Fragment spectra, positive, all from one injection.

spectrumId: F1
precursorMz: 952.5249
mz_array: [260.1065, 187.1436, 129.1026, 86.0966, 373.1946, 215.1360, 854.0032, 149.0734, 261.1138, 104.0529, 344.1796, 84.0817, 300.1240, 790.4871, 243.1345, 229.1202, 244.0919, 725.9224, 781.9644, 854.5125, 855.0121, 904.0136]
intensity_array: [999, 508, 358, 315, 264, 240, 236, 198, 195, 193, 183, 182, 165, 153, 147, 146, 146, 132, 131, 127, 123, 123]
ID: Low-mass fragments fit 129.1026 C6H13N2O+, 86.0966 C5H12N+. Retention 4.0 min.

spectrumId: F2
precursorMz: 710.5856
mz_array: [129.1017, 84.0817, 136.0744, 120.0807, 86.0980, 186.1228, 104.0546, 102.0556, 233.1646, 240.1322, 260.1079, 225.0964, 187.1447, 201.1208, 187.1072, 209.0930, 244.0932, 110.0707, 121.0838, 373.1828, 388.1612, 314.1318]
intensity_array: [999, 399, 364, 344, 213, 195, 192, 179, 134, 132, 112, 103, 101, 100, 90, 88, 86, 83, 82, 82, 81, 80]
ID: Low-mass fragments fit 120.0807 C8H10N+, 110.0707 C5H8N3+. Retention 4.1 min.

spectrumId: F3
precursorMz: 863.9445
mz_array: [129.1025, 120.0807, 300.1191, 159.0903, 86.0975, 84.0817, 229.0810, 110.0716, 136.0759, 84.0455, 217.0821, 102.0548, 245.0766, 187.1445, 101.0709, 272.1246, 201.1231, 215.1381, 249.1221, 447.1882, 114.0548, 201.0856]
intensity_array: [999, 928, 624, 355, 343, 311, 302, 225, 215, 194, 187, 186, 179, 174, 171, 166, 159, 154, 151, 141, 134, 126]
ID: Low-mass fragments fit 136.0759 C8H10NO+, 129.1025 C6H13N2O+, 120.0807 C8H10N+, 114.0548 C5H8NO2+, 102.0548 C4H8NO2+, 101.0709 C4H9N2O+. Retention 4.3 min.

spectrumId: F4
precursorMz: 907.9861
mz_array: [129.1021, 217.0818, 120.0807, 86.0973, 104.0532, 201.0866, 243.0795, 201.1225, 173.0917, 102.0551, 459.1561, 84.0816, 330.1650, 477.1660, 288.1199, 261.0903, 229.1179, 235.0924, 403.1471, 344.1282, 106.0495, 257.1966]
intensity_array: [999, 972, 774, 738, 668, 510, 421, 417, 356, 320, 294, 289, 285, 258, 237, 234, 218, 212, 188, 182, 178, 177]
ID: Low-mass fragments fit 173.0917 C7H13N2O3+, 129.1021 C6H13N2O+, 120.0807 C8H10N+, 106.0495 C3H8NO3+, 102.0551 C4H8NO2+. Retention 4.5 min.

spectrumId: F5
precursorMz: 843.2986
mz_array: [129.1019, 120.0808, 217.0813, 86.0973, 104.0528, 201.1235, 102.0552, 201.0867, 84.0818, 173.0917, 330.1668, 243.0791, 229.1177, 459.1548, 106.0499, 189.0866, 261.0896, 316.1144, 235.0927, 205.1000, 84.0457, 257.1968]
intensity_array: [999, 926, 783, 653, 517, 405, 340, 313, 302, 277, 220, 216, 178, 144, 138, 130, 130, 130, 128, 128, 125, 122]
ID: Low-mass fragments fit 173.0917 C7H13N2O3+, 120.0808 C8H10N+, 106.0499 C3H8NO3+, 102.0552 C4H8NO2+. Retention 4.5 min.

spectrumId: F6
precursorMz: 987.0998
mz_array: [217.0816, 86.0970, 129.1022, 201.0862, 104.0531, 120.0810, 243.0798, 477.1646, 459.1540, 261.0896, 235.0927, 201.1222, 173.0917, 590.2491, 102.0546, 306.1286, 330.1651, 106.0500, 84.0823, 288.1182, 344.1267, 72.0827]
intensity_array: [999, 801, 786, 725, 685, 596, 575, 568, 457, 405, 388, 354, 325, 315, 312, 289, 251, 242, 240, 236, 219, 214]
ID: Low-mass fragments fit 173.0917 C7H13N2O3+, 129.1022 C6H13N2O+, 120.0810 C8H10N+, 106.0500 C3H8NO3+, 102.0546 C4H8NO2+, 86.0970 C5H12N+. Retention 4.6 min.

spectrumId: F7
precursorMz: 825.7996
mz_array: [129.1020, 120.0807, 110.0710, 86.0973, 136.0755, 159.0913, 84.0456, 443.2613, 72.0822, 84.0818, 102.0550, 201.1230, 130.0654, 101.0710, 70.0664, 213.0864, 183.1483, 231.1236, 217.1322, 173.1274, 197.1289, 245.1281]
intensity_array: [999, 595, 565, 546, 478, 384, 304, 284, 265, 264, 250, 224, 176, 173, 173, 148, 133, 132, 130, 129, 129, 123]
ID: Low-mass fragments fit 159.0913 C10H11N2+, 136.0755 C8H10NO+, 130.0654 C9H8N+, 129.1020 C6H13N2O+, 120.0807 C8H10N+, 110.0710 C5H8N3+, 102.0550 C4H8NO2+, 101.0710 C4H9N2O+. Retention 4.7 min.

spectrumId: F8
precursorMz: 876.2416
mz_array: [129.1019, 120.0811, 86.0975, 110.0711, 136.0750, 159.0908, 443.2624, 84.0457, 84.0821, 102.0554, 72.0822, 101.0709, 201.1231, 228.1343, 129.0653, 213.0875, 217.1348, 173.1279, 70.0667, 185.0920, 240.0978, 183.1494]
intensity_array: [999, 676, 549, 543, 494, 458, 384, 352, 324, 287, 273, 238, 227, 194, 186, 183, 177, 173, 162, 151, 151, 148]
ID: Low-mass fragments fit 159.0908 C10H11N2+, 129.0653 C5H9N2O2+, 120.0811 C8H10N+, 110.0711 C5H8N3+, 102.0554 C4H8NO2+, 101.0709 C4H9N2O+. Retention 4.7 min.

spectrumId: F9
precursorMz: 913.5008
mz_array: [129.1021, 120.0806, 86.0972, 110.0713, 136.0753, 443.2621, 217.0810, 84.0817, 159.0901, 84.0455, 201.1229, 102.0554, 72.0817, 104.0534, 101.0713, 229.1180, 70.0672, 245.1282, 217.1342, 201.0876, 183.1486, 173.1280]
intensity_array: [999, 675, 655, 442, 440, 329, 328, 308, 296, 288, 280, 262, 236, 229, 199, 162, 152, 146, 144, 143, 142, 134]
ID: Low-mass fragments fit 129.1021 C6H13N2O+, 120.0806 C8H10N+, 110.0713 C5H8N3+, 102.0554 C4H8NO2+, 101.0713 C4H9N2O+. Retention 4.7 min.

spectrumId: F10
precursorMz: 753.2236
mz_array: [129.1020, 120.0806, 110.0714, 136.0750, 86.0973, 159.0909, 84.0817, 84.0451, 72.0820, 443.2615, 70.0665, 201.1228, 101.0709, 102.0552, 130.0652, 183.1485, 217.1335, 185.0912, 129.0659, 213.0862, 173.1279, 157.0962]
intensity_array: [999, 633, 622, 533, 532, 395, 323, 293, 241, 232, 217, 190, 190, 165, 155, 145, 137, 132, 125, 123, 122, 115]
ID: Low-mass fragments fit 159.0909 C10H11N2+, 130.0652 C9H8N+, 129.1020 C6H13N2O+, 129.0659 C5H9N2O2+, 120.0806 C8H10N+, 110.0714 C5H8N3+, 102.0552 C4H8NO2+, 101.0709 C4H9N2O+, 84.0451 C4H6NO+. Retention 4.7 min.

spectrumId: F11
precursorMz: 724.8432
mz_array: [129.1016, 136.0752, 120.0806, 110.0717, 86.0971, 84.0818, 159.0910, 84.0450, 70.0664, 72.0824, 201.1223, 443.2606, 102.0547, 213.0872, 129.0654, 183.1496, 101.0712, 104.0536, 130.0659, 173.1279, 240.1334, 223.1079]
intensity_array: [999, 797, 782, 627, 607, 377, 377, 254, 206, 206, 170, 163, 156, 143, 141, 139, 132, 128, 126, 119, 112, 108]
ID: Low-mass fragments fit 159.0910 C10H11N2+, 129.0654 C5H9N2O2+, 120.0806 C8H10N+, 102.0547 C4H8NO2+, 101.0712 C4H9N2O+, 84.0450 C4H6NO+. Retention 4.7 min.

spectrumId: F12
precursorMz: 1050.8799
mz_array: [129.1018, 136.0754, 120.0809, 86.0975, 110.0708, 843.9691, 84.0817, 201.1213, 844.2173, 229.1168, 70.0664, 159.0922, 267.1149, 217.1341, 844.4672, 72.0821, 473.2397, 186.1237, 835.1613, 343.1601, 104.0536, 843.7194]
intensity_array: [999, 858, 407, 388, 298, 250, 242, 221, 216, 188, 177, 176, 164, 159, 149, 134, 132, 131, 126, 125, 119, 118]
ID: Low-mass fragments fit 159.0922 C10H11N2+, 136.0754 C8H10NO+, 120.0809 C8H10N+, 110.0708 C5H8N3+. Retention 4.8 min.

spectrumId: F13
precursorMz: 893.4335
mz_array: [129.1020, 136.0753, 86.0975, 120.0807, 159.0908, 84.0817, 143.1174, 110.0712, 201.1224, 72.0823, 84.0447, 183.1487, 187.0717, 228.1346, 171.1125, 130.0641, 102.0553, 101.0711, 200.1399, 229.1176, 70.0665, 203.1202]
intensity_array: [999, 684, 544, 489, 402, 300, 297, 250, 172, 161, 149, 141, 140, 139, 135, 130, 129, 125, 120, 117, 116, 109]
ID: Low-mass fragments fit 171.1125 C8H15N2O2+, 159.0908 C10H11N2+, 129.1020 C6H13N2O+, 120.0807 C8H10N+, 110.0712 C5H8N3+, 102.0553 C4H8NO2+, 101.0711 C4H9N2O+, 84.0447 C4H6NO+. Retention 4.8 min.

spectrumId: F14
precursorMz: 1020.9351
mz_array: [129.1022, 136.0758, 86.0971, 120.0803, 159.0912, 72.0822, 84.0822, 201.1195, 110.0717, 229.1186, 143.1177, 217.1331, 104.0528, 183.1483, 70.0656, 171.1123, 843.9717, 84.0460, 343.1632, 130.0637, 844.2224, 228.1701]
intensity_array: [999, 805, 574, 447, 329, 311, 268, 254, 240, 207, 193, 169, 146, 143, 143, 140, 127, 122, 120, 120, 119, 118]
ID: Low-mass fragments fit 159.0912 C10H11N2+, 143.1177 C7H15N2O+, 136.0758 C8H10NO+, 129.1022 C6H13N2O+, 120.0803 C8H10N+, 86.0971 C5H12N+, 70.0656 C4H8N+. Retention 4.8 min.

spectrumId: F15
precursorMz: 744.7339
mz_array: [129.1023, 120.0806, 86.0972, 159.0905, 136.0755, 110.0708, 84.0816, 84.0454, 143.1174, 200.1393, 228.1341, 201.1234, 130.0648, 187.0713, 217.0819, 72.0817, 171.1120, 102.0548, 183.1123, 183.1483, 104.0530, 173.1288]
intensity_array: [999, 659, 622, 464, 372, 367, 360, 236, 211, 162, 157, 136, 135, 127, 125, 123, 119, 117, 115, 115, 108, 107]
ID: Low-mass fragments fit 136.0755 C8H10NO+, 130.0648 C9H8N+, 129.1023 C6H13N2O+, 120.0806 C8H10N+, 110.0708 C5H8N3+, 102.0548 C4H8NO2+. Retention 4.8 min.

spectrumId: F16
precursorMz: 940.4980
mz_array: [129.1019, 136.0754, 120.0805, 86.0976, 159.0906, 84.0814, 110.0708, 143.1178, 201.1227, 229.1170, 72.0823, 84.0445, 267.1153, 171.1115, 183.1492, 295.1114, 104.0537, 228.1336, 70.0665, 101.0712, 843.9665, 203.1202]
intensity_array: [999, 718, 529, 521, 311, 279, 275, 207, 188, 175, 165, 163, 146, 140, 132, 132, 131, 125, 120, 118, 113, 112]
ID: Low-mass fragments fit 143.1178 C7H15N2O+, 136.0754 C8H10NO+, 129.1019 C6H13N2O+, 120.0805 C8H10N+, 110.0708 C5H8N3+, 101.0712 C4H9N2O+, 84.0814 C5H10N+, 84.0445 C4H6NO+. Retention 4.8 min.

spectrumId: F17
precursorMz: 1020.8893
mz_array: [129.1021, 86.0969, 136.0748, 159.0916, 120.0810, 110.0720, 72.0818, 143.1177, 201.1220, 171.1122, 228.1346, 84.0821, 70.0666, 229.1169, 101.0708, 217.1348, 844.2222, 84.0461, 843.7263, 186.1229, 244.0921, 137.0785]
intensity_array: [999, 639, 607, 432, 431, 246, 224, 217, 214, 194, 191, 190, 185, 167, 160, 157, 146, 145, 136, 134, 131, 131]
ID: Low-mass fragments fit 159.0916 C10H11N2+, 143.1177 C7H15N2O+, 129.1021 C6H13N2O+, 120.0810 C8H10N+, 101.0708 C4H9N2O+, 86.0969 C5H12N+. Retention 4.8 min.

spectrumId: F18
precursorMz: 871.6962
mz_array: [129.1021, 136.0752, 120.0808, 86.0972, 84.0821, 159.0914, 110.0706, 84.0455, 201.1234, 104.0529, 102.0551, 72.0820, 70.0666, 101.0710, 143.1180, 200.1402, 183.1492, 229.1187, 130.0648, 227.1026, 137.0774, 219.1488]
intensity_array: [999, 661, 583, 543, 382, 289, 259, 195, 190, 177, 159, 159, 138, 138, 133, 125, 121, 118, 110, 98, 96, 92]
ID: Low-mass fragments fit 159.0914 C10H11N2+, 143.1180 C7H15N2O+, 130.0648 C9H8N+, 129.1021 C6H13N2O+, 120.0808 C8H10N+, 110.0706 C5H8N3+, 102.0551 C4H8NO2+, 101.0710 C4H9N2O+. Retention 4.9 min.

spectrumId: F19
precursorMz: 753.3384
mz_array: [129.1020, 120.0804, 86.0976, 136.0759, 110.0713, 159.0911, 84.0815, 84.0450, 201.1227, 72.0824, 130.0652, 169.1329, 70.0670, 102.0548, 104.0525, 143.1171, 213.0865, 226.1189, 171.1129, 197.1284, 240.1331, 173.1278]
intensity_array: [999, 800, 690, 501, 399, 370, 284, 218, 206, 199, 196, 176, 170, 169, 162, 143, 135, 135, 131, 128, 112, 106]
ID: Low-mass fragments fit 171.1129 C8H15N2O2+, 159.0911 C10H11N2+, 136.0759 C8H10NO+, 130.0652 C9H8N+, 129.1020 C6H13N2O+, 120.0804 C8H10N+, 110.0713 C5H8N3+, 102.0548 C4H8NO2+, 84.0450 C4H6NO+. Retention 4.9 min.

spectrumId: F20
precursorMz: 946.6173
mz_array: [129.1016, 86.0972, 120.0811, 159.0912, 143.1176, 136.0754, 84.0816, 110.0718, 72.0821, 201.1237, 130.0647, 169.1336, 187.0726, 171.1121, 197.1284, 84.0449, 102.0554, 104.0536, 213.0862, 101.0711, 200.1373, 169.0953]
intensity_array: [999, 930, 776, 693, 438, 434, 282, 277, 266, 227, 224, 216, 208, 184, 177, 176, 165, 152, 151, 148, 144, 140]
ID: Low-mass fragments fit 169.1336 C9H17N2O+, 159.0912 C10H11N2+, 143.1176 C7H15N2O+, 136.0754 C8H10NO+, 130.0647 C9H8N+, 120.0811 C8H10N+, 102.0554 C4H8NO2+, 101.0711 C4H9N2O+, 84.0449 C4H6NO+. Retention 4.9 min.

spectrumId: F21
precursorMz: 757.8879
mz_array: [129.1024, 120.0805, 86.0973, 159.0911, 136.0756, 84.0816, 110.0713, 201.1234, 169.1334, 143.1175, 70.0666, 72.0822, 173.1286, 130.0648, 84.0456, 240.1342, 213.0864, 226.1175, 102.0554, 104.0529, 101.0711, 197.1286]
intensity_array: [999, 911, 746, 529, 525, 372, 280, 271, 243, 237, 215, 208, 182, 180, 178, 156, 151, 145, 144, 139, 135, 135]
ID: Low-mass fragments fit 173.1286 C8H17N2O2+, 169.1334 C9H17N2O+, 159.0911 C10H11N2+, 136.0756 C8H10NO+, 130.0648 C9H8N+, 129.1024 C6H13N2O+, 120.0805 C8H10N+, 110.0713 C5H8N3+, 102.0554 C4H8NO2+, 101.0711 C4H9N2O+. Retention 5.0 min.

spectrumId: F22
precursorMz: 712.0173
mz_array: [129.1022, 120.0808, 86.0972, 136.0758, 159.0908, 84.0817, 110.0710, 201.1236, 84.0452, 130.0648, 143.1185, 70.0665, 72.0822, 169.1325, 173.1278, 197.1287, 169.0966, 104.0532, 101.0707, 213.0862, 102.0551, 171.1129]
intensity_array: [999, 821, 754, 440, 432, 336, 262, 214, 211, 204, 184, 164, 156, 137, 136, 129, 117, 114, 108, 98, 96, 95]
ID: Low-mass fragments fit 171.1129 C8H15N2O2+, 136.0758 C8H10NO+, 130.0648 C9H8N+, 129.1022 C6H13N2O+, 120.0808 C8H10N+, 110.0710 C5H8N3+, 102.0551 C4H8NO2+, 101.0707 C4H9N2O+. Retention 5.0 min.

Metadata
Organism: Rattus sp.
Instrument: maXis
Preparation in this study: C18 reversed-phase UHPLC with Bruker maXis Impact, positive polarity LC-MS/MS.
Material: pelvic floor muscle
Extract: dilution 1X
Dataset: Rat Pelvic Floor Muscles Test Dataset Upload 2
Keywords: rat, pelvic floor muscles, pregnancy
Accession: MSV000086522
